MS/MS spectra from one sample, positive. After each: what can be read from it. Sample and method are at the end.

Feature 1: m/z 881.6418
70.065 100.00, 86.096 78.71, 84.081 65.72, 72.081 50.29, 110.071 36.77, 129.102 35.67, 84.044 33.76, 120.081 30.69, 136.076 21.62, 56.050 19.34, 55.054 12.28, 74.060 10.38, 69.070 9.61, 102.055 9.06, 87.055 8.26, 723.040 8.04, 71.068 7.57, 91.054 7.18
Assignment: Small ions: 136.076 C8H10NO+, 129.102 C6H13N2O+, 120.081 C8H10N+, 110.071 C5H8N3+, 102.055 C4H8NO2+, 91.054 C7H7+, 87.055 C3H7N2O+, 86.096 C5H12N+, 84.081 C5H10N+, 84.044 C4H6NO+, 74.060 C3H8NO+, 72.081 C4H10N+, 70.065 C4H8N+, 69.070 C5H9+, 56.050 C3H6N+, 55.054 C4H7+. Often a marker: 136.076 (tyrosine immonium), 120.081 (phenylalanine immonium), 110.071 (histidine immonium); isomers are possible. tR 5.0 min.

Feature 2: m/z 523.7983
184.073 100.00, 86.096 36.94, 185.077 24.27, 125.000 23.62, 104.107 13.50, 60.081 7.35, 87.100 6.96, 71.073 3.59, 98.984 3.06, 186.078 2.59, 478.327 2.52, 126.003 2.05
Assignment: Small ions: 104.107 C5H14NO+, 86.096 C5H12N+, 60.081 C3H10N+. tR 7.6 min.

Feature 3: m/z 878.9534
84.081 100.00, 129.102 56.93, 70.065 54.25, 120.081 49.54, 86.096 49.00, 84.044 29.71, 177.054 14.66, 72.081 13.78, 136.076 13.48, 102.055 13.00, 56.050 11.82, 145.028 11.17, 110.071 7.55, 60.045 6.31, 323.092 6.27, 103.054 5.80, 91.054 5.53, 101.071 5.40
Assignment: Small ions: 136.076 C8H10NO+, 129.102 C6H13N2O+, 120.081 C8H10N+, 110.071 C5H8N3+, 103.054 C8H7+, 102.055 C4H8NO2+, 101.071 C4H9N2O+, 91.054 C7H7+, 86.096 C5H12N+, 84.081 C5H10N+, 84.044 C4H6NO+, 72.081 C4H10N+, 70.065 C4H8N+, 60.045 C2H6NO+, 56.050 C3H6N+. Often a marker: 120.081 (phenylalanine immonium), 86.096 (leucine or isoleucine immonium), 84.081 (lysine or pipecolate immonium); isomers are possible. tR 5.1 min.

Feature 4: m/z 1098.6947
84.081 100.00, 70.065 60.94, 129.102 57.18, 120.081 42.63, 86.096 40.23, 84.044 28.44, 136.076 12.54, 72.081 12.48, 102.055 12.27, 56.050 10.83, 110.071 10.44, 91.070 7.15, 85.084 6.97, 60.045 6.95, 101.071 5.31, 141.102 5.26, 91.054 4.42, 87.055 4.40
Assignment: Small ions: 141.102 C7H13N2O+, 136.076 C8H10NO+, 129.102 C6H13N2O+, 120.081 C8H10N+, 110.071 C5H8N3+, 102.055 C4H8NO2+, 101.071 C4H9N2O+, 86.096 C5H12N+, 84.081 C5H10N+, 84.044 C4H6NO+, 72.081 C4H10N+, 70.065 C4H8N+, 60.045 C2H6NO+, 56.050 C3H6N+. Often a marker: 120.081 (phenylalanine immonium), 86.096 (leucine or isoleucine immonium), 84.081 (lysine or pipecolate immonium); isomers are possible. tR 5.1 min.

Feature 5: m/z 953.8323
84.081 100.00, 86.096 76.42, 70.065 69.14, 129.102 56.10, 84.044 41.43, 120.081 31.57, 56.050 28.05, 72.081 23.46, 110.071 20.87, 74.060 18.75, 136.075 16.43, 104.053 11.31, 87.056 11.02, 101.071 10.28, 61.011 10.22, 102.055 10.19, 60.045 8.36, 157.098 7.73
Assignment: Small ions: 157.098 C7H13N2O2+, 136.075 C8H10NO+, 129.102 C6H13N2O+, 120.081 C8H10N+, 110.071 C5H8N3+, 102.055 C4H8NO2+, 101.071 C4H9N2O+, 87.056 C3H7N2O+, 86.096 C5H12N+, 84.081 C5H10N+, 84.044 C4H6NO+, 74.060 C3H8NO+, 72.081 C4H10N+, 70.065 C4H8N+, 60.045 C2H6NO+, 56.050 C3H6N+. Often a marker: 136.075 (tyrosine immonium), 120.081 (phenylalanine immonium), 110.071 (histidine immonium); isomers are possible. tR 5.5 min.

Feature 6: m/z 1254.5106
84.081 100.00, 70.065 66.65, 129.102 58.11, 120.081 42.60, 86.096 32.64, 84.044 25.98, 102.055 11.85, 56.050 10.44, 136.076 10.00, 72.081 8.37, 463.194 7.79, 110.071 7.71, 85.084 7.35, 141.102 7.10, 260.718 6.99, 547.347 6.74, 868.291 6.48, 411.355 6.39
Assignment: Small ions: 141.102 C7H13N2O+, 136.076 C8H10NO+, 129.102 C6H13N2O+, 120.081 C8H10N+, 110.071 C5H8N3+, 102.055 C4H8NO2+, 86.096 C5H12N+, 84.081 C5H10N+, 84.044 C4H6NO+, 72.081 C4H10N+, 70.065 C4H8N+, 56.050 C3H6N+. Often a marker: 120.081 (phenylalanine immonium), 86.096 (leucine or isoleucine immonium), 84.081 (lysine or pipecolate immonium); isomers are possible. tR 5.1 min.

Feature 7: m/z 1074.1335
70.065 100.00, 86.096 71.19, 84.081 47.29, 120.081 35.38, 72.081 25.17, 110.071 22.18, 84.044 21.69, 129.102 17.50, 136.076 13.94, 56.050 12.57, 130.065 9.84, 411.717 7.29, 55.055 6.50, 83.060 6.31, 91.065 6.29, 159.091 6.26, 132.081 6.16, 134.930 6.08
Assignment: Small ions: 136.076 C8H10NO+, 132.081 C9H10N+, 130.065 C9H8N+, 129.102 C6H13N2O+, 120.081 C8H10N+, 110.071 C5H8N3+, 86.096 C5H12N+, 84.081 C5H10N+, 84.044 C4H6NO+, 83.060 C4H7N2+, 72.081 C4H10N+, 70.065 C4H8N+, 56.050 C3H6N+, 55.055 C4H7+. Often a marker: 120.081 (phenylalanine immonium), 110.071 (histidine immonium), 86.096 (leucine or isoleucine immonium); isomers are possible. tR 5.0 min.

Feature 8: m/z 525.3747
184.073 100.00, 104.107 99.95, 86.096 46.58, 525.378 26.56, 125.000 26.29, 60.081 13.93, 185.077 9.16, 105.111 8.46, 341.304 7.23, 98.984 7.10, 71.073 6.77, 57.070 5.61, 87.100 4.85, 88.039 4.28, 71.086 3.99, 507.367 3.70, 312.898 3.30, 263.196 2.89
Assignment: Composition C26H55NO7P+; not identified further. What was isolated is the M+1 isotope of that ion. tR 8.4 min.

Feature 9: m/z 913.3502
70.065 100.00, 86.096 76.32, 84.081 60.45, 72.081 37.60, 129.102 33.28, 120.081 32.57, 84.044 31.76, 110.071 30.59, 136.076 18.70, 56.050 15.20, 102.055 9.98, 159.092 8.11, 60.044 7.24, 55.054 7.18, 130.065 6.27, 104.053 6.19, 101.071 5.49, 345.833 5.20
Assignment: Small ions: 159.092 C10H11N2+, 136.076 C8H10NO+, 130.065 C9H8N+, 129.102 C6H13N2O+, 120.081 C8H10N+, 110.071 C5H8N3+, 102.055 C4H8NO2+, 101.071 C4H9N2O+, 86.096 C5H12N+, 84.081 C5H10N+, 84.044 C4H6NO+, 72.081 C4H10N+, 70.065 C4H8N+, 60.044 C2H6NO+, 56.050 C3H6N+, 55.054 C4H7+. Often a marker: 136.076 (tyrosine immonium), 120.081 (phenylalanine immonium), 110.071 (histidine immonium); isomers are possible. tR 5.2 min.

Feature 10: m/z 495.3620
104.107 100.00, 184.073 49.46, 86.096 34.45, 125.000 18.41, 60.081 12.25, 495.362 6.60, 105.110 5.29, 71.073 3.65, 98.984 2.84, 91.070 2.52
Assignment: Small ions: 104.107 C5H14NO+, 86.096 C5H12N+, 60.081 C3H10N+. Often a marker: 104.107 (choline); isomers are possible. tR 7.6 min.

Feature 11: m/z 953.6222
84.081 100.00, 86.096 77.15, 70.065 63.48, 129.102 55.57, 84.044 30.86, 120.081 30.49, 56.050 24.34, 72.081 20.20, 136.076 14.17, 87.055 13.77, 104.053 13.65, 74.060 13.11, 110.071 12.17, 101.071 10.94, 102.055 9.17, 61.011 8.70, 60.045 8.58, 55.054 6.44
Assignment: Small ions: 136.076 C8H10NO+, 129.102 C6H13N2O+, 120.081 C8H10N+, 110.071 C5H8N3+, 102.055 C4H8NO2+, 101.071 C4H9N2O+, 87.055 C3H7N2O+, 86.096 C5H12N+, 84.081 C5H10N+, 84.044 C4H6NO+, 74.060 C3H8NO+, 72.081 C4H10N+, 70.065 C4H8N+, 60.045 C2H6NO+, 56.050 C3H6N+, 55.054 C4H7+. Often a marker: 120.081 (phenylalanine immonium), 86.096 (leucine or isoleucine immonium), 84.081 (lysine or pipecolate immonium); isomers are possible. tR 5.4 min.

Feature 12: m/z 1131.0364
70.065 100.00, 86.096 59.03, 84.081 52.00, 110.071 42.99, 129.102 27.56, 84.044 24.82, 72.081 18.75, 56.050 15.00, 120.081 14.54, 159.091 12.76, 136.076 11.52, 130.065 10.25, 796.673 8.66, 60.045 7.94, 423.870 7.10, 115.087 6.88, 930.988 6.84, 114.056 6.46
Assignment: Small ions: 159.091 C10H11N2+, 136.076 C8H10NO+, 130.065 C9H8N+, 129.102 C6H13N2O+, 120.081 C8H10N+, 115.087 C5H11N2O+, 110.071 C5H8N3+, 86.096 C5H12N+, 84.081 C5H10N+, 84.044 C4H6NO+, 72.081 C4H10N+, 70.065 C4H8N+, 60.045 C2H6NO+, 56.050 C3H6N+. Often a marker: 110.071 (histidine immonium), 86.096 (leucine or isoleucine immonium), 84.081 (lysine or pipecolate immonium); isomers are possible. tR 5.1 min.

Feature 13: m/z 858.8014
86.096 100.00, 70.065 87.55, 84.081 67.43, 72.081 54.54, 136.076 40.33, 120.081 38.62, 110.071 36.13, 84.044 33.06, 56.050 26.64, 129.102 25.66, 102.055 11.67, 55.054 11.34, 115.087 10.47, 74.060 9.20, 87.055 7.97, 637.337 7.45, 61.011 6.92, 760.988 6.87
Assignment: Small ions: 136.076 C8H10NO+, 129.102 C6H13N2O+, 120.081 C8H10N+, 115.087 C5H11N2O+, 110.071 C5H8N3+, 102.055 C4H8NO2+, 87.055 C3H7N2O+, 86.096 C5H12N+, 84.081 C5H10N+, 84.044 C4H6NO+, 74.060 C3H8NO+, 72.081 C4H10N+, 70.065 C4H8N+, 56.050 C3H6N+, 55.054 C4H7+. Often a marker: 136.076 (tyrosine immonium), 120.081 (phenylalanine immonium), 110.071 (histidine immonium); isomers are possible. tR 5.2 min.

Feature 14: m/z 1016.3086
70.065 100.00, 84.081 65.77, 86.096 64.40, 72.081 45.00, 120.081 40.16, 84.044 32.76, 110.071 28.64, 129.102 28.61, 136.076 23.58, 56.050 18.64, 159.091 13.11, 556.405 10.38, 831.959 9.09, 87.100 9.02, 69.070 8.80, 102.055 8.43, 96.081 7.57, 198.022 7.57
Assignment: Small ions: 159.091 C10H11N2+, 136.076 C8H10NO+, 129.102 C6H13N2O+, 120.081 C8H10N+, 110.071 C5H8N3+, 102.055 C4H8NO2+, 96.081 C6H10N+, 86.096 C5H12N+, 84.081 C5H10N+, 84.044 C4H6NO+, 72.081 C4H10N+, 70.065 C4H8N+, 69.070 C5H9+, 56.050 C3H6N+. Often a marker: 136.076 (tyrosine immonium), 120.081 (phenylalanine immonium), 110.071 (histidine immonium); isomers are possible. tR 5.2 min.

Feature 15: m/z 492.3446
492.343 100.00 [C25H51NO6P+ precursor], 320.331 83.98 [C22H42N+], 338.342 59.47 [C22H44NO+], 474.334 38.57 [C25H49NO5P+ (loss of H2O)], 98.984 24.88 [H4O4P+], 84.081 23.51 [C5H10N+], 67.054 21.25 [C5H7+], 95.085 17.70 [C7H11+], 155.010 16.98 [C3H8O5P+], 55.054 16.13 [C4H7+], 70.065 14.29 [C4H8N+], 338.277 13.88, 81.070 12.21 [C6H9+], 83.085 11.85 [C6H11+], 69.070 11.02 [C5H9+], 63.093 8.34, 196.089 8.25, 213.003 8.18
Assignment: Likely the lipid LPE O-20:2 (C25H50NO6P, [M+H]+). tR 8.4 min.

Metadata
Organism or sample type: Mus musculus
MS platform: Q Exactive
Material: cecum
Extract: 70% methanol
Project: BAAT knockout mouse metabolome
Tags: Mouse, bile acid, BAAT
